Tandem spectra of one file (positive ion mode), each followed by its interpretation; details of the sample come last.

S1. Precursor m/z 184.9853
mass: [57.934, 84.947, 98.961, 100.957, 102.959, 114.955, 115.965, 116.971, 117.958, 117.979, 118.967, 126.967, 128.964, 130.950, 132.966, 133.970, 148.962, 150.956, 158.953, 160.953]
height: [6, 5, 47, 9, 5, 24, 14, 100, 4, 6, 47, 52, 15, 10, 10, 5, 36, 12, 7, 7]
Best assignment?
Likely inorganic or metal-containing ion. Estimated probability 0.80. Retention time: 11.8 min.

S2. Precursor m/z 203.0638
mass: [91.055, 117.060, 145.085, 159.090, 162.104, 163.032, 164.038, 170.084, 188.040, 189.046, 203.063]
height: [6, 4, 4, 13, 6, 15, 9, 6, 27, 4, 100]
annotation: ["C7H7+", null, null, null, null, "C8H7N2S+", null, "C11H10N2+•", "C10H8N2S+•", null, "precursor"]
Annotation?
C11H11N2S+; most likely C11H10N2S as [M+H]+. No structure assigned. Likely class: Benzimidazoles. This scan alone may not settle the call. Estimated probability 0.77. Retention time: 12.2 min.
Ranked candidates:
  0.25 1,6-dimethyl-[1,3]thiazolo[3,2-a]benzimidazole, Cc1ccc2c(c1)nc1scc(C)n12 as [M+H]+
  0.14 1,4-dimethyl-[1,3]thiazolo[3,2-a]benzimidazol-4-ium, Cc1csc2n1c1ccccc1[n+]2C as [M]+
  0.09 Cc1ccc2nc3scc(C)n3c2c1 as [M+H]+ (in silico)
  0.52 other

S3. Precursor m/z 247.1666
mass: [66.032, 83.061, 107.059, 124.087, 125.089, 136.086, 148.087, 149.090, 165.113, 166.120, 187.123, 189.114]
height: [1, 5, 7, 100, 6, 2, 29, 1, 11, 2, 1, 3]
annotation: [null, "C4H7N2+", null, "C6H10N3+", null, null, "C8H10N3+", null, "C8H13N4+", null, null, null]
What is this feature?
Ion formula probably C12H19N6+. Estimated probability 0.74. Retention time: 12.2 min.

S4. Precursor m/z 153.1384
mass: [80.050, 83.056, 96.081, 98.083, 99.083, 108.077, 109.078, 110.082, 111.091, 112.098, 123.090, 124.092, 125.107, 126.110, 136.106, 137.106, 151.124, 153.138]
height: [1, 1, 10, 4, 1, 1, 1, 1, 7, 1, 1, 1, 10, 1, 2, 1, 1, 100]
annotation: ["C5H6N+", null, "C6H10N+", null, null, null, null, null, "C6H11N2+", null, null, null, "C7H13N2+", null, null, "C8H13N2+", null, "precursor"]
Best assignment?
Composition C9H17N2+; not identified further. Likely class: Azepanes. This scan alone may not settle the call. Estimated probability 0.95. Retention time: 12.2 min.

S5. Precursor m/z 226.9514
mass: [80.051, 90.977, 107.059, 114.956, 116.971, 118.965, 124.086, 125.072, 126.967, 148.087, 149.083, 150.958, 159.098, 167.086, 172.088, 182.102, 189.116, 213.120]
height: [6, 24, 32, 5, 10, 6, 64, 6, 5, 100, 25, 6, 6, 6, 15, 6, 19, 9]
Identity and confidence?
Likely inorganic or metal-containing ion. This scan alone may not settle the call. Estimated probability 0.78. Retention time: 12.2 min.

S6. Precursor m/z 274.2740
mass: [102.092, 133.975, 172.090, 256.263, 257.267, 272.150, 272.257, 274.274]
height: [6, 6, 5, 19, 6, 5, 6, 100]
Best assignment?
Composition C16H36NO2+; not identified further. Retention time: 12.2 min.

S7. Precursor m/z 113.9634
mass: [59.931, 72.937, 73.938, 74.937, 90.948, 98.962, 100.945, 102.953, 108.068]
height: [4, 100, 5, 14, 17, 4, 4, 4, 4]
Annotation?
Likely inorganic or metal-containing ion. Estimated probability 0.80. Retention time: 12.3 min.

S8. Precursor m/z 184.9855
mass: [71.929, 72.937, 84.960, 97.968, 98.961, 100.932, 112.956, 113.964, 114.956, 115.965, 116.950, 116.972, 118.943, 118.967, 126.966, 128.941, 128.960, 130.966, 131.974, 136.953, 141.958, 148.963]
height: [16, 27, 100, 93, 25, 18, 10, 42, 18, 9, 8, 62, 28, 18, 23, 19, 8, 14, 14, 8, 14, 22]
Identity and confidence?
Likely inorganic or metal-containing ion. Estimated probability 0.80. Retention time: 12.3 min.

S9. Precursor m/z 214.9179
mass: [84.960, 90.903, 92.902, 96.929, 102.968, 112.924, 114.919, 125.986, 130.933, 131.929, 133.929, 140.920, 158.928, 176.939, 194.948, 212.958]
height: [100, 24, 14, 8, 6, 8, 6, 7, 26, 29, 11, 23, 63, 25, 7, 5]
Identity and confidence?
Likely inorganic or metal-containing ion. Estimated probability 0.80. Retention time: 12.4 min.

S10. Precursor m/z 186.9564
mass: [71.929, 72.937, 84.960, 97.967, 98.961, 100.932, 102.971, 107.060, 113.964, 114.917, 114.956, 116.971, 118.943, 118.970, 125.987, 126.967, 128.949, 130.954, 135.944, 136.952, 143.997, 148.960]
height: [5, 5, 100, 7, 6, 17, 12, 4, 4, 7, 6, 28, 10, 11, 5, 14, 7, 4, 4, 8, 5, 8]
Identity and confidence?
Likely inorganic or metal-containing ion. Estimated probability 0.80. Retention time: 12.4 min.

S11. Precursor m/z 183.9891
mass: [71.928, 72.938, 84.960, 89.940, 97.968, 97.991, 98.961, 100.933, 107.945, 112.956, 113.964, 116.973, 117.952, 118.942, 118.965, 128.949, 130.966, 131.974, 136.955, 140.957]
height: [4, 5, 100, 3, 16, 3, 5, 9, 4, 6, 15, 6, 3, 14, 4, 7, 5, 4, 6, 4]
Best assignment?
Likely inorganic or metal-containing ion. Estimated probability 0.65. Retention time: 12.5 min.

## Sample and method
Species: Acinonyx jubatus
Mass spectrometer: maXis
Method: C18 positive ESI maXis
Material: feces
Treatment: diet change to new meat diet
Time: DAY 5
Health: healthy
Title: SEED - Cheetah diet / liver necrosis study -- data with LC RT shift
